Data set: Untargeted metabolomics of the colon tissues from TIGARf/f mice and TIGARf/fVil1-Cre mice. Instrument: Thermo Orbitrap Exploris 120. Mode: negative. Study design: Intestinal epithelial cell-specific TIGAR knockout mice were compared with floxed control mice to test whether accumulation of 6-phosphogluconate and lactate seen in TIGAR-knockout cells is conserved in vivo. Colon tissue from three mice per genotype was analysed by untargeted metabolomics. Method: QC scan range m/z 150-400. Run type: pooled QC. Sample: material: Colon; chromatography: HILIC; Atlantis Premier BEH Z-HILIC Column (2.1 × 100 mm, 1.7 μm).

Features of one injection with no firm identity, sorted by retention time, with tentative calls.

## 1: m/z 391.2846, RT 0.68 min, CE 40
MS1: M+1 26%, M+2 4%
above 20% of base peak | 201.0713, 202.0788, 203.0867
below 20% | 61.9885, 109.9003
The ion is C24H39O4-. This scan alone may not settle the call.

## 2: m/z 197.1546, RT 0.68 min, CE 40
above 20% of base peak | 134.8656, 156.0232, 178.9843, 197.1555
Tentative composition C12H21O2-. Some main peaks are unassigned, so the spectrum may be mixed. The spectrum may be mixed.

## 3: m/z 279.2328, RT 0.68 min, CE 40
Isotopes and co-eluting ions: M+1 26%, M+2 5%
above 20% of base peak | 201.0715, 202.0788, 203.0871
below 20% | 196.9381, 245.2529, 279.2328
Tentative composition C18H31O2-. Some main peaks are unassigned, so the spectrum may be mixed.

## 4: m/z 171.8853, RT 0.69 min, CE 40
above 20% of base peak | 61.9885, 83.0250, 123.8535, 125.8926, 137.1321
Likely inorganic or metal-containing ion. This scan alone may not settle the call. Estimated probability 0.78.

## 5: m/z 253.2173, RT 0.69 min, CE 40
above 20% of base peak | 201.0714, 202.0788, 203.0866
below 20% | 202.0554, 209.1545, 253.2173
Ion C16H29O2-, likely [M-H]- of C16H30O2; structure open. Some main peaks are unassigned, so the spectrum may be mixed. The spectrum may be mixed.

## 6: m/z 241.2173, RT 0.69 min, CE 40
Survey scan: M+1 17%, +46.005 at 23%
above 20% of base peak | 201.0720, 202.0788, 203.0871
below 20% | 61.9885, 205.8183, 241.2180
The ion is C15H29O2-. Some main peaks are unassigned, so the spectrum may be mixed.

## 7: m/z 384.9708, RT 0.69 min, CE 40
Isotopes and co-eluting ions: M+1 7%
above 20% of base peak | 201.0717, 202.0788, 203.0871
Ranked ion formulas (unconfirmed): C16H11Cl2O5S- (89% of fragment height). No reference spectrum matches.

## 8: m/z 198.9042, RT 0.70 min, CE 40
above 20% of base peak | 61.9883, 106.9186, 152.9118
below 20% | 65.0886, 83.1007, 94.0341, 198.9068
Likely inorganic or metal-containing ion. Estimated probability 0.80.

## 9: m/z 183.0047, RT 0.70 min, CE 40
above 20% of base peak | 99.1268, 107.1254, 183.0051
The ion is C6H3N2O5-. This scan alone may not settle the call. The spectrum may be mixed.

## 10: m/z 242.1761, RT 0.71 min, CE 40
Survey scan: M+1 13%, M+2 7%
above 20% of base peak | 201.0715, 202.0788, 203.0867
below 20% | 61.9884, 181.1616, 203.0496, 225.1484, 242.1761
Tentative composition C13H24NO3-. This spectrum alone may not be enough to confirm it. Some main peaks are unassigned, so the spectrum may be mixed.

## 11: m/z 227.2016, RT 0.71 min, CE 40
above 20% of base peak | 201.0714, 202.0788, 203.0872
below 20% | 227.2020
The ion is C14H27O2-. Some main peaks are unassigned, so the spectrum may be mixed. The spectrum may be mixed.

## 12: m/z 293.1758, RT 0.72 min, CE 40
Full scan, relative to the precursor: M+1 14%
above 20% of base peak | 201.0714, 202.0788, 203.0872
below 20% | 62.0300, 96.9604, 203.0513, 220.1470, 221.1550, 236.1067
Tentative composition C17H25O4-. Some main peaks are unassigned, so the spectrum may be mixed.

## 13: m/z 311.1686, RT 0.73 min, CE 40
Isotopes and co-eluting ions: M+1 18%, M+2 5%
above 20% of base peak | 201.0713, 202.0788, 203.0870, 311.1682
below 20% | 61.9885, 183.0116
Tentative composition C17H27O3S-. Some main peaks are unassigned, so the spectrum may be mixed.

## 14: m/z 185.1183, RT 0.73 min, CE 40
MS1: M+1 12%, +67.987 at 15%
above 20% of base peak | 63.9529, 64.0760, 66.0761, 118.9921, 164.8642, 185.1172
Tentative composition C10H17O3-. Some main peaks are unassigned, so the spectrum may be mixed.

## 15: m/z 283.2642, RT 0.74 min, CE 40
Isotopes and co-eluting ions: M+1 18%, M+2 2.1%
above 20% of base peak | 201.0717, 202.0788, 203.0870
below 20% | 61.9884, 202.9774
The ion is C18H35O2-. Some main peaks are unassigned, so the spectrum may be mixed.

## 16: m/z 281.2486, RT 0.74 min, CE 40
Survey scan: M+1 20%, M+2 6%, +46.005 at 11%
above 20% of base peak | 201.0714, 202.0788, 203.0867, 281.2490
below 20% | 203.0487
The ion is C18H33O2-. Some main peaks are unassigned, so the spectrum may be mixed.

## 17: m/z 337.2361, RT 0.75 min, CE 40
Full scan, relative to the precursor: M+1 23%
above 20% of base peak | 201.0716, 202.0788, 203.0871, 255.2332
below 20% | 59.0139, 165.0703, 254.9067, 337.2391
Tentative composition C18H34NaO4-. This ion alone may not settle the call. Some main peaks are unassigned, so the spectrum may be mixed.

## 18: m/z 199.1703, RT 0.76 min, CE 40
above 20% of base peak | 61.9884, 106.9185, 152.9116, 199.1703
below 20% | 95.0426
Tentative composition C12H23O2-. Some main peaks are unassigned, so the spectrum may be mixed. The spectrum may be mixed.

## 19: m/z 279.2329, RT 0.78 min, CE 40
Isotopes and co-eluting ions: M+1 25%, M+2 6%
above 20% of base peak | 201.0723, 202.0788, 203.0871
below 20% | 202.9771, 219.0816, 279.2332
Tentative composition C18H31O2-. Some main peaks are unassigned, so the spectrum may be mixed.

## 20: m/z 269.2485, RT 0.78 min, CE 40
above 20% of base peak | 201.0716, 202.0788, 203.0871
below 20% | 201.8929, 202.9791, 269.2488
Tentative composition C17H33O2-. Some main peaks are unassigned, so the spectrum may be mixed. The spectrum may be mixed.

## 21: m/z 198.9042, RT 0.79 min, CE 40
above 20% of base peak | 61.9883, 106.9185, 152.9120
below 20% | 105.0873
Likely inorganic or metal-containing ion. Estimated probability 0.80.

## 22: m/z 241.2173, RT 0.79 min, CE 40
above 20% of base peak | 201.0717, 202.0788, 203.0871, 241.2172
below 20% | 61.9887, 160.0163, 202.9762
The ion is C15H29O2-. Some main peaks are unassigned, so the spectrum may be mixed. The spectrum may be mixed.
